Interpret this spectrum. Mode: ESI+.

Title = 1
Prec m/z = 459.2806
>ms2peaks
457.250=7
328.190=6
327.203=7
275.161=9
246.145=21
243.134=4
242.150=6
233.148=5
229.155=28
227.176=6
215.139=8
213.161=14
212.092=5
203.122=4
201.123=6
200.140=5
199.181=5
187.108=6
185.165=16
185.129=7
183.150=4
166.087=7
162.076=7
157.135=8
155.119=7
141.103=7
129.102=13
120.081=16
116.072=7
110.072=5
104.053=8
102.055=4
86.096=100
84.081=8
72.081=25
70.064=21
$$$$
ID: Ion C21H39N4O7+, likely [M+H]+ of C21H38N4O7; structure open. A better scan would help confirm this. Estimated probability 0.88. Retention time: 348 s.
Assigned peaks: 328.190: C20H26NO3+; 327.203: C15H27N4O4+; 275.161: C12H23N2O5+; 246.145: C10H20N3O4+; 243.134: C11H19N2O4+; 242.150: C11H20N3O3+; 233.148: C10H21N2O4+; 229.155: C11H21N2O3+; 227.176: C12H23N2O2+; 215.139: C10H19N2O3+; 213.161: C11H21N2O2+; 212.092: C10H14NO4+; 201.123: C9H17N2O3+; 200.140: C9H18N3O2+; 199.181: C11H23N2O+; 187.108: C8H15N2O3+; 185.165: C10H21N2O+; 185.129: C9H17N2O2+; 183.150: C10H19N2O+; 166.087: C9H12NO2+; 162.076: C6H12NO4+; 157.135: C8H17N2O+; 141.103: C7H13N2O+; 129.102: C6H13N2O+; 120.081: C8H10N+; 116.072: C5H10NO2+; 110.072: C5H8N3+; 102.055: C4H8NO2+; 86.096: C5H12N+; 84.081: C5H10N+; 72.081: C4H10N+; 70.064: C4H8N+

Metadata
Sample origin: Vibrio coralliilyticus
MS platform: impact II
Run details: extract: dried (lyophilized) material; material: bacterial culture from coral isolate
Accession: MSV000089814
